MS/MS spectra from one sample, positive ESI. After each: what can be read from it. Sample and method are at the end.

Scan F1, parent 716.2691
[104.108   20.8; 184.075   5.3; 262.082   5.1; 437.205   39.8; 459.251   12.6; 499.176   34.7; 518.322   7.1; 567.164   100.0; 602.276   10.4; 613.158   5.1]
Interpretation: Ranked ion formulas (unconfirmed): C34H42N3O14+, score 0.23. By mass alone: 104.108 C5H14NO+. Possible markers: 104.108 (choline). Elutes at 124 s. Collision energy 25.

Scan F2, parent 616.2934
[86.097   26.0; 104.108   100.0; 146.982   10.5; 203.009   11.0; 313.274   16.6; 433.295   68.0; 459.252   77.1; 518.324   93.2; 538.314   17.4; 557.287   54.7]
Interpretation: By mass alone: 104.108 C5H14NO+, 86.097 C5H12N+. Possible markers: 104.108 (choline). Elutes at 124 s. Collision energy 25.

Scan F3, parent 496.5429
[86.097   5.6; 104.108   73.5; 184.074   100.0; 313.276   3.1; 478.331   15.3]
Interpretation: By mass alone: 104.108 C5H14NO+, 86.097 C5H12N+. Possible markers: 104.108 (choline). The spectrum may be mixed. Elutes at 125 s. Collision energy 25.

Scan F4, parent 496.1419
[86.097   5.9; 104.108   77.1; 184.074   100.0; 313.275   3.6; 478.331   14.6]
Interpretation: Ranked ion formulas (unconfirmed): C29H22NO7+, score 0.51; C24H27NNaO7S+, score 0.09. If right, neutral C29H21NO7, [M+H]+. By mass alone: 104.108 C5H14NO+, 86.097 C5H12N+. Possible markers: 104.108 (choline). The spectrum may be mixed. Elutes at 127 s. Collision energy 25.

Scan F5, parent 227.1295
[90.978   70.2; 107.086   20.4 C8H11+; 125.097   26.2 C8H13O+; 167.071   14.6 C9H11O3+; 186.059   21.9; 189.113   17.5 C9H17O4+; 191.108   28.0 C12H15O2+; 209.118   15.7 C12H17O3+; 209.155   15.7; 227.129   100.0 precursor]
Interpretation: Ion formula probably C12H19O4+. Estimated probability 0.54. Elutes at 128 s. Collision energy 25.

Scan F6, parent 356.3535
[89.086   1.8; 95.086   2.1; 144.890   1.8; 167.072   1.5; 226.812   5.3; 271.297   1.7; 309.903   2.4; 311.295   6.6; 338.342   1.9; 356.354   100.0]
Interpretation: Ion formula C22H46NO2+; adduct and structure open. This scan alone may not settle the call. Elutes at 129 s. Collision energy 25.

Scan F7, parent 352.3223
[81.071   33.1 C6H9+; 95.086   35.7 C7H11+; 97.102   7.6 C7H13+; 109.102   23.6 C8H13+; 123.118   19.4 C9H15+; 137.133   11.5 C10H17+; 141.129   7.1 C9H17O+; 317.285   9.4; 335.296   100.0; 352.321   31.9 precursor]
Interpretation: Ion formula C22H42NO2+; adduct and structure open. Class: Fatty Acyls. Estimated probability 1.00. Elutes at 135 s. Collision energy 25.

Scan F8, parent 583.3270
[95.087   8.8 C7H11+; 97.102   6.1 C7H13+; 98.985   10.9 H4O4P+; 109.102   6.7 C8H13+; 155.011   100.0 C3H8O5P+; 267.269   9.7; 317.064   10.2; 341.306   96.5; 421.273   8.2; 429.323   6.8]
Interpretation: Likely the lipid LPI 18:0 (C27H53O12P, [M+H-H2O]+). Estimated probability 0.80. Elutes at 135 s. Collision energy 25.

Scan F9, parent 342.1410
[85.029   19.4 C4H5O2+; 144.066   28.0 C6H10NO3+; 162.077   74.2 C6H12NO4+; 180.087   31.7 C6H14NO5+; 204.087   14.7 C8H14NO5+; 222.098   22.5 C8H16NO6+; 288.109   19.0 C12H18NO7+; 306.120   100.0; 324.130   31.5; 342.141   42.7 precursor]
Interpretation: C12H24NO10+; most likely C12H23NO10 as [M+H]+. No structure assigned. Estimated probability 0.91. Elutes at 140 s. Collision energy 25.
Candidates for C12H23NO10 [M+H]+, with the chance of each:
- 0.07 6-(alpha-glucosaminyl)-1D-myo-inositol, NC1C(OC2C(O)C(O)C(O)C(O)C2O)OC(CO)C(O)C1O
- 0.05 O=CC(NCC(=O)C(O)C(O)C(O)CO)C(O)C(O)C(O)CO (in silico)
- 0.04 NC1C(OC(C(O)C=O)C(O)C(O)CO)OC(CO)C(O)C1O
- 0.03 O=C(CNC1C(O)OC(CO)C(O)C1O)C(O)C(O)C(O)CO
- 0.03 NC(C=O)C(O)C(OC1OC(CO)C(O)C(O)C1O)C(O)CO
- 0.78 none of these

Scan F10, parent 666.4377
[86.097   3.1; 184.074   100.0 C5H15NO4P+; 666.436   11.5 precursor]
Interpretation: Tentatively the lipid PC 25:1;O2 (C33H64NO10P, [M+H]+). Estimated probability 0.67. Elutes at 140 s. Collision energy 25.

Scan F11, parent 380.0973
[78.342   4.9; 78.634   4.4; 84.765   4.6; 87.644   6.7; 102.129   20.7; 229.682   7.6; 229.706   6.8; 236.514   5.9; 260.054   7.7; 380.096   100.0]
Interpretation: Ion formula C12H23KNO10+; adduct and structure open. This ion alone may not settle the call. Elutes at 142 s. Collision energy 25.

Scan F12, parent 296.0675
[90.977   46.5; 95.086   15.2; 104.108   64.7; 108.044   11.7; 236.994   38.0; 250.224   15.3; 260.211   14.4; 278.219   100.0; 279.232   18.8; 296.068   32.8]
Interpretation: Ion formula C8H20KNO6P+; adduct and structure open. This scan alone may not settle the call. Elutes at 143 s. Collision energy 25.

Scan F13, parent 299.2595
[81.071   66.2 C6H9+; 83.086   68.9 C6H11+; 95.086   78.9 C7H11+; 97.102   77.7 C7H13+; 109.102   100.0 C8H13+; 133.102   58.3 C10H13+; 175.149   59.7; 245.227   73.2 C18H29+; 257.177   77.5; 263.238   68.0]
Interpretation: C18H35O3+; most likely C18H34O3 as [M+H]+. No structure assigned. Class: Fatty Acyls. Estimated probability 0.84. The spectrum may be mixed. Elutes at 148 s. Collision energy 25.
Candidates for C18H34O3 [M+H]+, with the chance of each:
- 0.30 FA 18:1+1O, CCCCCCCCC1OC1CCCCCCCC(=O)O
- 0.70 none of these

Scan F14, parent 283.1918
[81.071   37.6 C6H9+; 89.060   86.7; 95.087   68.2 C7H11+; 109.102   60.0 C8H13+; 123.117   53.5 C9H15+; 133.087   63.7; 237.187   41.4 C15H25O2+; 247.169   100.0; 265.180   97.4; 265.216   90.9]
Interpretation: Ion formula C16H27O4+; adduct and structure open. Estimated probability 0.99. The spectrum may be mixed. Elutes at 153 s. Collision energy 25.

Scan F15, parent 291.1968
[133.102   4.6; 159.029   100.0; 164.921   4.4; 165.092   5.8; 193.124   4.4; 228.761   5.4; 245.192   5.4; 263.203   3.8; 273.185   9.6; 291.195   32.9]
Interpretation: Ion formula C18H27O3+; adduct and structure open. This ion alone may not settle the call. Much of the strong signal is not assigned to this ion. The spectrum may be mixed. Elutes at 168 s. Collision energy 25.

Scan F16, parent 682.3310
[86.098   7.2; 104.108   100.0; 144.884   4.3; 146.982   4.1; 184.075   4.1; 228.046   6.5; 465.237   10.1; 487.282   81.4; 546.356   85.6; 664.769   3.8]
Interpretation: By mass alone: 104.108 C5H14NO+, 86.098 C5H12N+. Possible markers: 104.108 (choline). Elutes at 173 s. Collision energy 25.

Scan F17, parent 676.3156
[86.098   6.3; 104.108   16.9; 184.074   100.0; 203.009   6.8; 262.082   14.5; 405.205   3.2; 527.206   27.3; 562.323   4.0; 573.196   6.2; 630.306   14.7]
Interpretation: By mass alone: 104.108 C5H14NO+, 86.098 C5H12N+. Possible markers: 104.108 (choline). Elutes at 173 s. Collision energy 25.

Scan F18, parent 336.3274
[81.071   28.8 C6H9+; 83.087   27.7 C6H11+; 95.087   41.3 C7H11+; 97.102   19.7 C7H13+; 109.102   28.9 C8H13+; 123.118   18.8 C9H15+; 135.118   18.1 C10H15+; 301.291   52.6 C22H37+; 319.301   100.0 C22H39O+; 336.327   92.7 precursor]
Interpretation: Ion formula C22H42NO+; adduct and structure open. Estimated probability 0.99. Elutes at 176 s. Collision energy 25.

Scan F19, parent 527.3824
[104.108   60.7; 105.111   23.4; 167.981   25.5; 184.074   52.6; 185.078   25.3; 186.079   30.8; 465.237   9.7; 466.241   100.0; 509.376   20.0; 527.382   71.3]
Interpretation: By mass alone: 104.108 C5H14NO+. Possible markers: 104.108 (choline). Elutes at 181 s. Collision energy 25.

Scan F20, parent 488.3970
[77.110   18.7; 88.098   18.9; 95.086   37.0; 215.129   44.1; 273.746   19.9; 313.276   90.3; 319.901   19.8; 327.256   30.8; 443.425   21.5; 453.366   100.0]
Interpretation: Ion formula C27H54NO6+; adduct and structure open. This scan alone may not settle the call. Elutes at 205 s. Collision energy 25.

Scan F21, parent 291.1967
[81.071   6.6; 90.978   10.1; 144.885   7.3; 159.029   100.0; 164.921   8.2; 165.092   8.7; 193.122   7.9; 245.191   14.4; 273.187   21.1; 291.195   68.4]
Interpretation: Mass differences fit H2O to 273.187. By mass alone: 81.071 C6H9+. Elutes at 209 s. Collision energy 25.

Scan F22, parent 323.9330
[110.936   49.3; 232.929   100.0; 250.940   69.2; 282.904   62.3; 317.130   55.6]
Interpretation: Likely inorganic or metal-containing ion. Estimated probability 0.65. Elutes at 212 s. Collision energy 25.

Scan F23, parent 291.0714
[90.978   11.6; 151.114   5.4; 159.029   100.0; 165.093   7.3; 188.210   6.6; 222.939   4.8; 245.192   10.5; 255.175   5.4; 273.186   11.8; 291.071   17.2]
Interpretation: Mass differences fit C5H8O4 to 159.029. By mass alone: 165.093 C10H13O2+. Elutes at 215 s. Collision energy 25.

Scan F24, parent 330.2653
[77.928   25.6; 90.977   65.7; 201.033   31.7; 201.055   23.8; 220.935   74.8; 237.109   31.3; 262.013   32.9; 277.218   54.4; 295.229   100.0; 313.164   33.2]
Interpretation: Ion formula C18H36NO4+; adduct and structure open. The spectrum may be mixed. Elutes at 215 s. Collision energy 25.

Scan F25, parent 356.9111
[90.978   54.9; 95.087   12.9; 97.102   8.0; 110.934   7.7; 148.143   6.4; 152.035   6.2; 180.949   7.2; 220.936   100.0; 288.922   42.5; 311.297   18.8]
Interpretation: By mass alone: 97.102 C7H13+, 95.087 C7H11+. Elutes at 219 s. Collision energy 25.

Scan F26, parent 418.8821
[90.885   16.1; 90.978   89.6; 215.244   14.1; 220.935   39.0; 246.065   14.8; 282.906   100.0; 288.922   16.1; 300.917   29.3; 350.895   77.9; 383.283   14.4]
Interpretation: Likely inorganic or metal-containing ion. Estimated probability 0.80. Elutes at 220 s. Collision energy 25.

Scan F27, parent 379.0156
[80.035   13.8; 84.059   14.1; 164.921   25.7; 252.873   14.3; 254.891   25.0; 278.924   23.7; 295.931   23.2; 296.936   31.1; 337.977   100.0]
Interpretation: Likely inorganic or metal-containing ion. Estimated probability 0.80. Elutes at 223 s. Collision energy 25.

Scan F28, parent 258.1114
[104.108   100.0 C5H14NO+; 122.073   3.4; 125.001   4.8 C2H6O4P+; 184.073   5.7; 216.131   4.7; 223.171   7.4; 230.248   5.1; 241.108   3.6; 241.146   3.3; 241.178   5.3]
Interpretation: Ion formula C8H21NO6P+; adduct and structure open. Class: Glycerophospholipids. This scan alone may not settle the call. Estimated probability 0.98. The spectrum may be mixed. Elutes at 224 s. Collision energy 25.

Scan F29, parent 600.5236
[89.061   45.8; 133.087   38.7; 313.277   100.0 C19H37O3+; 324.205   20.9; 327.254   85.8 C19H35O4+; 355.286   28.7 C21H39O4+; 383.315   26.2; 411.350   29.4 C25H47O4+; 472.135   19.3; 565.484   77.2]
Interpretation: Ion formula probably C35H70NO6+. Elutes at 248 s. Collision energy 25.

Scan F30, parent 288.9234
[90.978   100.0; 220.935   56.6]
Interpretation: Likely inorganic or metal-containing ion. Estimated probability 0.65. Elutes at 250 s. Collision energy 25.

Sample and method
Sample origin: Mus musculus
Instrument: Thermo Q Exactive Plus Orbitrap
Study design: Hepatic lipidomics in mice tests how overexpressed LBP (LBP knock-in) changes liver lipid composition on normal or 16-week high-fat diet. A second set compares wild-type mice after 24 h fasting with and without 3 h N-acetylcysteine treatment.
Treatment: high-fat diet
Method: positive mode, reversed phase C18
Time: 16 weeks
Material: liver
Genotype: LBP overexpression knock-in (LBP KI/KI)
Study: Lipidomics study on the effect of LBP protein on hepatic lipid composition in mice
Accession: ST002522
